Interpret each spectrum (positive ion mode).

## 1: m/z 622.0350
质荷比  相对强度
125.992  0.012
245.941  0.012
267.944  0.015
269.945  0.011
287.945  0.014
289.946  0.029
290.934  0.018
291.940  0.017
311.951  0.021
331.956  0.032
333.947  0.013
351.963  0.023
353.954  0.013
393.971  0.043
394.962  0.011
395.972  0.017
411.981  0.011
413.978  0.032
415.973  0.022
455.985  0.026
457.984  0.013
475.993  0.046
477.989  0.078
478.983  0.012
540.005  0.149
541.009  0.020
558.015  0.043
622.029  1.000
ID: Reads as inorganic or metal-containing ion. A better scan would help confirm this. RT = 9.5 min

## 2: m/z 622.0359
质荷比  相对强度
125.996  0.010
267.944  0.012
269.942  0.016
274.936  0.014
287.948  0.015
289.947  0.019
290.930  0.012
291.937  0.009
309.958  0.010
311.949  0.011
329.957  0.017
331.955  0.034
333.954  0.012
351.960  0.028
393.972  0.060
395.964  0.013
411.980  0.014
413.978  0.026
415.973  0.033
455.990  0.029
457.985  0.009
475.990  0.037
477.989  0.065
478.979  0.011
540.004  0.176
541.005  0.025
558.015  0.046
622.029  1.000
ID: Reads as inorganic or metal-containing ion. A better scan would help confirm this. RT = 10.3 min

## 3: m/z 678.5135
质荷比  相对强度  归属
111.114  0.041
121.104  0.045  C9H13+
135.119  0.046  C10H15+
149.135  0.045  C11H17+
212.206  0.046
226.220  0.047  C14H28NO+
254.252  0.045
268.266  0.052  C17H34NO+
303.306  0.237  C22H39+
304.311  0.082
321.317  0.357  C22H41O+
322.320  0.088
338.344  1.000  C22H44NO+
339.348  0.237
537.486  0.133
538.490  0.052
ID: Tentative composition C36H73NO8P+. Likely class: Glycerophospholipids. A better scan would help confirm this. RT = 10.6 min

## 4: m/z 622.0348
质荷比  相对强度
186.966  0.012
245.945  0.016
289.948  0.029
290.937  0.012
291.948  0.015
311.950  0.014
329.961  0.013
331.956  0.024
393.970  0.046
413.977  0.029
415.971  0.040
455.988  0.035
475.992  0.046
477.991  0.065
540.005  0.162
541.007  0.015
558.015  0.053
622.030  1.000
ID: Reads as inorganic or metal-containing ion. A better scan would help confirm this. RT = 10.7 min

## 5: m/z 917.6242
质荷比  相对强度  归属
149.062  0.046  C9H9O2+
163.113  0.053  C11H15O+
203.109  0.048  C13H15O2+
219.179  0.078
259.171  1.000  C17H23O2+
260.174  0.182
415.175  0.713
416.176  0.166
471.237  0.596
472.241  0.150
527.299  0.518  C31H43O7+
528.303  0.162
563.226  0.132  C32H35O9+
581.236  0.085  C32H37O10+
583.365  0.040  C35H51O7+
619.290  0.077  C36H43O9+
675.349  0.058  C40H51O9+
ID: Likely CC(C)(C)c1cc(CCC(=O)OCC(CO)(COC(=O)CCc2cc(C(C)(C)C)c(O)c(C(C)(C)C)c2)COC(=O)CCc2cc(C(C)(C)C)c(O)c(C(C)(C)C)c2)cc(C(C)(C)C)c1O (C56H84O10, [M+H]+). RT = 10.8 min.
Structure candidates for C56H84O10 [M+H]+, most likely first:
- CC(C)(C)c1cc(CCC(=O)OCC(CO)(COC(=O)CCc2cc(C(C)(C)C)c(O)c(C(C)(C)C)c2)COC(=O)CCc2cc(C(C)(C)C)c(O)c(C(C)(C)C)c2)cc(C(C)(C)C)c1O: 0.73
- none of these: 0.27

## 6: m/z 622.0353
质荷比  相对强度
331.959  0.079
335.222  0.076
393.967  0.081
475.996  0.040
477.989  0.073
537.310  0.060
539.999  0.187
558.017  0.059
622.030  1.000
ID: Reads as inorganic or metal-containing ion. A better scan would help confirm this. RT = 11.3 min

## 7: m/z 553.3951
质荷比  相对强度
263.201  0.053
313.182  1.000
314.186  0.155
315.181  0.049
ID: Tentative composition C30H58NaO5S+. A better scan would help confirm this. RT = 11.4 min.
Structure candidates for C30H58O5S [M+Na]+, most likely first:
- Didodecyl 3,3'-sulphinylbispropionate, CCCCCCCCCCCCOC(=O)CC[S+]([O-])CCC(=O)OCCCCCCCCCCCC: 0.24
- none of these: 0.76

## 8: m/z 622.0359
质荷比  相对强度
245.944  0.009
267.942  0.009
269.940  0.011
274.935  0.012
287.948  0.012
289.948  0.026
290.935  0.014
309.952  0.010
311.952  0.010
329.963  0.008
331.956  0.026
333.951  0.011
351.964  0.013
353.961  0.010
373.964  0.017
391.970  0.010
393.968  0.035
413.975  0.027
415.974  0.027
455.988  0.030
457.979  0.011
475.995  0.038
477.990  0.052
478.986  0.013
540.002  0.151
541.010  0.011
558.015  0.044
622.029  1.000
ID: Reads as inorganic or metal-containing ion. A better scan would help confirm this. RT = 13.4 min

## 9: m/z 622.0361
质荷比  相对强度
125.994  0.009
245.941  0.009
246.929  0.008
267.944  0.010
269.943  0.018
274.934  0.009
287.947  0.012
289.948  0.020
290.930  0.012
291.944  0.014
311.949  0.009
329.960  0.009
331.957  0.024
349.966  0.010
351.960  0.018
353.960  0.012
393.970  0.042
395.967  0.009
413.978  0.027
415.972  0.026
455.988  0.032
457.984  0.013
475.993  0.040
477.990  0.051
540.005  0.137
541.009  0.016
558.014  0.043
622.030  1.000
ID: Reads as inorganic or metal-containing ion. A better scan would help confirm this. RT = 13.9 min

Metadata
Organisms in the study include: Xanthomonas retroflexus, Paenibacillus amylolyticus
Acquired on: microTOF LC
Sample metadata: medium: 50% tryptic soy agar; extract: pooled methanol, butanol and ethyl acetate; time: 24 h
Data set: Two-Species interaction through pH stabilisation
